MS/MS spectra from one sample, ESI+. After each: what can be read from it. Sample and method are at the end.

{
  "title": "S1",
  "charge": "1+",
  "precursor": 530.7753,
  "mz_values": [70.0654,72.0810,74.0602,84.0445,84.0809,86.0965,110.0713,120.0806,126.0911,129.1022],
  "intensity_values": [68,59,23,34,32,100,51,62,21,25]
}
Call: Small ions: 120.0806 C8H10N+, 86.0965 C5H12N+, 84.0809 C5H10N+, 84.0445 C4H6NO+, 74.0602 C3H8NO+, 72.0810 C4H10N+, 70.0654 C4H8N+. Commonly read as 120.0806 (phenylalanine immonium), 86.0965 (leucine or isoleucine immonium), 84.0809 (lysine or pipecolate immonium), though other structures fit. Elutes at 87 s.

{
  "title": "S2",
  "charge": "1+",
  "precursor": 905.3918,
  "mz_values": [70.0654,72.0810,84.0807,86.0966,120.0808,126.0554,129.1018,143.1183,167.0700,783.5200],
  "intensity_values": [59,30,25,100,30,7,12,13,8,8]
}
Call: Small ions: 143.1183 C7H15N2O+, 126.0554 C6H8NO2+, 120.0808 C8H10N+, 86.0966 C5H12N+, 84.0807 C5H10N+, 72.0810 C4H10N+, 70.0654 C4H8N+. Commonly read as 120.0808 (phenylalanine immonium), 86.0966 (leucine or isoleucine immonium), 84.0807 (lysine or pipecolate immonium), though other structures fit. Elutes at 202 s.

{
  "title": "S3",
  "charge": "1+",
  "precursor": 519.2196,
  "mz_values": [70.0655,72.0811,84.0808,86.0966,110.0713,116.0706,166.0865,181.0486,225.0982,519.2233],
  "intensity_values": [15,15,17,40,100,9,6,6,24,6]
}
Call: Small ions: 116.0706 C5H10NO2+, 86.0966 C5H12N+, 84.0808 C5H10N+, 72.0811 C4H10N+, 70.0655 C4H8N+. Commonly read as 86.0966 (leucine or isoleucine immonium), 84.0808 (lysine or pipecolate immonium), 70.0655 (proline immonium), though other structures fit. Elutes at 55 s.

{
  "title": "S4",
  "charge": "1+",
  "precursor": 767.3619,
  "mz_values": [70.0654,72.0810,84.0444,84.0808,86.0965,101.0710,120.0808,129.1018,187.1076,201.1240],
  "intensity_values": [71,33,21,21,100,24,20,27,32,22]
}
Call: Small ions: 120.0808 C8H10N+, 101.0710 C4H9N2O+, 86.0965 C5H12N+, 84.0808 C5H10N+, 84.0444 C4H6NO+, 72.0810 C4H10N+, 70.0654 C4H8N+. Commonly read as 120.0808 (phenylalanine immonium), 86.0965 (leucine or isoleucine immonium), 84.0808 (lysine or pipecolate immonium), though other structures fit. Elutes at 144 s.

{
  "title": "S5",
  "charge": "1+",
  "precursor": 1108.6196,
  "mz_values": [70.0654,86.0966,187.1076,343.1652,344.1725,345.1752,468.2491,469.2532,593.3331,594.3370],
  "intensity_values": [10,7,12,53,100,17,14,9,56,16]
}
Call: Small ions: 86.0966 C5H12N+, 70.0654 C4H8N+. Elutes at 193 s.

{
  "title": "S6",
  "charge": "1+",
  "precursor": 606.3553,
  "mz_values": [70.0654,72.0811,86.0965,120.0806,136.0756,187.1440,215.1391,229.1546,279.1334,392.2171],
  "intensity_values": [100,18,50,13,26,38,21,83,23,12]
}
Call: Small ions: 120.0806 C8H10N+, 86.0965 C5H12N+, 72.0811 C4H10N+, 70.0654 C4H8N+. Commonly read as 86.0965 (leucine or isoleucine immonium), 70.0654 (proline immonium), though other structures fit. Elutes at 160 s.

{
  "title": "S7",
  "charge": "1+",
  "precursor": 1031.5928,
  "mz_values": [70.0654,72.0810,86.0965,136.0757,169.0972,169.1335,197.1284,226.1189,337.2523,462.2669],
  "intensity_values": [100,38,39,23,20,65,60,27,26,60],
  "ion": ["C4H8N+","C4H10N+","C5H12N+","C8H10NO+","C8H13N2O2+","C9H17N2O+","C10H17N2O2+","C12H18O4+•","",""]
}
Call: Composition C52H91N2O14S2+; not identified further. This scan alone may not settle the call. (p = 0.98). Elutes at 213 s.
Chance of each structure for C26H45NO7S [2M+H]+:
- taurohyocholic acid, CC(CCC(=O)NCCS(=O)(=O)O)C1CCC2C3C(O)C(O)C4CC(O)CCC4(C)C3CCC12C: 30%
- something else: 70%

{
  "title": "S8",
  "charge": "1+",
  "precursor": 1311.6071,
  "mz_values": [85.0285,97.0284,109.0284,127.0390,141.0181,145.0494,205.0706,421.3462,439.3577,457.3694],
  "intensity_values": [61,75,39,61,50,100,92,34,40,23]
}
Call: Small ions: 85.0285 C4H5O2+. Elutes at 184 s.

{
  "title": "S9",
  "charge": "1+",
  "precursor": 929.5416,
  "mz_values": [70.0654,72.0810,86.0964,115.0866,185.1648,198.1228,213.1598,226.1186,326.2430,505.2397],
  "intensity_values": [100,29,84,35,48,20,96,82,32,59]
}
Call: Small ions: 115.0866 C5H11N2O+, 86.0964 C5H12N+, 72.0810 C4H10N+, 70.0654 C4H8N+. Commonly read as 86.0964 (leucine or isoleucine immonium), 70.0654 (proline immonium), though other structures fit. Elutes at 177 s.

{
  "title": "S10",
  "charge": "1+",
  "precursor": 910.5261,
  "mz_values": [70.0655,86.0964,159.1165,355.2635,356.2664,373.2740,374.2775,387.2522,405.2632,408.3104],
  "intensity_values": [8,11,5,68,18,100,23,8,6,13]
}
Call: Small ions: 159.1165 C12H15+, 86.0964 C5H12N+, 70.0655 C4H8N+. Elutes at 226 s.

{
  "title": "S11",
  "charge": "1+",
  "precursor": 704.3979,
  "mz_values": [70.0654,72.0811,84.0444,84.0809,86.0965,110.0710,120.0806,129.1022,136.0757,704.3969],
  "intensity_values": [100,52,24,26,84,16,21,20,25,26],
  "ion": ["C4H8N+","C4H10N+","C4H6NO+","C5H10N+","C5H12N+","C5H8N3+","C8H10N+","C6H13N2O+","C8H10NO+","precursor"]
}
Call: C32H55N7NaO9+; most likely C32H55N7O9 as [M+Na]+. No structure assigned. This ion alone may not settle the call. (p = 0.81). Elutes at 144 s.

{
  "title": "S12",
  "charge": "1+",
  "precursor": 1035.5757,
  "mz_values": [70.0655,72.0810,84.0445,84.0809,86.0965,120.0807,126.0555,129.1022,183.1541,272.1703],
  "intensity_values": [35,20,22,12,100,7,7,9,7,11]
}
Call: Small ions: 126.0555 C6H8NO2+, 120.0807 C8H10N+, 86.0965 C5H12N+, 84.0809 C5H10N+, 84.0445 C4H6NO+, 72.0810 C4H10N+, 70.0655 C4H8N+. Commonly read as 86.0965 (leucine or isoleucine immonium), 84.0445 (glutamate or glutamine fragment), 70.0655 (proline immonium), though other structures fit. Elutes at 174 s.

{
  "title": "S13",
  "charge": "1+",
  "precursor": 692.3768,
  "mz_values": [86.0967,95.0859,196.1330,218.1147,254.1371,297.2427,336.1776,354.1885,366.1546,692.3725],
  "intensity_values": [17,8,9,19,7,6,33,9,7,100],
  "ion": ["C5H12N+","C7H11+","C11H18NO2+","","","C18H33O3+","","","","precursor"]
}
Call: Ion formula probably C33H55N3NaO11+. This scan alone may not settle the call. (p = 0.60). Elutes at 307 s.
Chance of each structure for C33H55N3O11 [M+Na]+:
- CC(C)C1OC(=O)C(C(C)C)N(C)C(=O)C(C(C)C)OC(=O)C(C(C)C(=O)O)N(C)C(=O)C(C(C)C)OC(=O)C(C(C)C)N(C)C1=O (in silico): 7%
- CC(C)C1OC(=O)C(C(C)C)N(C)C(=O)C(C(C)C)OC(=O)C(C(C)C)N(C)C(=O)C(C(C)C(=O)O)OC(=O)C(C(C)C)N(C)C1=O (in silico): 4%
- something else: 89%

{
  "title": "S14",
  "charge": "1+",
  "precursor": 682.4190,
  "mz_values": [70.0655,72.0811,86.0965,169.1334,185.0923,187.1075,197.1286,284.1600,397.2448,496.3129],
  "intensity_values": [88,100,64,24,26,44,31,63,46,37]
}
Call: Small ions: 86.0965 C5H12N+, 72.0811 C4H10N+, 70.0655 C4H8N+. Commonly read as 86.0965 (leucine or isoleucine immonium), 70.0655 (proline immonium), though other structures fit. Elutes at 144 s.

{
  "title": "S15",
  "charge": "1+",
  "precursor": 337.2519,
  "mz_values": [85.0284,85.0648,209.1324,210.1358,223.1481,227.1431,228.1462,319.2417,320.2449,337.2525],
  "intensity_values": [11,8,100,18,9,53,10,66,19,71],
  "ion": ["","C5H9O+","C16H17+","","C17H19+","C16H19O+","","C24H31+","","precursor"]
}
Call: Ion formula probably C24H33O+. (p = 0.84). Elutes at 258 s.

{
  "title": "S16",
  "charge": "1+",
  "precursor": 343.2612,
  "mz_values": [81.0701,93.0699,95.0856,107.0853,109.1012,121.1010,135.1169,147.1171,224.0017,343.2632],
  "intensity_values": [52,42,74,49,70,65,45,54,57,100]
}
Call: Small ions: 147.1171 C11H15+, 135.1169 C10H15+, 121.1010 C9H13+, 109.1012 C8H13+, 107.0853 C8H11+, 95.0856 C7H11+, 93.0699 C7H9+, 81.0701 C6H9+. Elutes at 202 s.

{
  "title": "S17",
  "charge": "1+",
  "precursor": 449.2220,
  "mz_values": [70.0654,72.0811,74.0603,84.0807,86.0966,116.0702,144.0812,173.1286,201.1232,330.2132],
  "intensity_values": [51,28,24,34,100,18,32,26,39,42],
  "ion": ["C4H8N+","C4H10N+","C3H8NO+","C5H10N+","C5H12N+","C5H10NO2+","C10H10N+","C8H17N2O2+","C9H17N2O3+",""]
}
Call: Ion formula probably C18H33N4O9+. This scan alone may not settle the call. (p = 0.56). Elutes at 47 s.

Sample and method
Sample origin: Mus musculus
Instrument: Q Exactive
Study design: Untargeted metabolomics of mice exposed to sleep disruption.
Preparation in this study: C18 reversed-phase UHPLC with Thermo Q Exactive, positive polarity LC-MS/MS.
Treatment: sleep disruption (group not specified)
Strain: C57BL/6N
Method: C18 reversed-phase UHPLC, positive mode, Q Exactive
Project: ONR MouseStudy
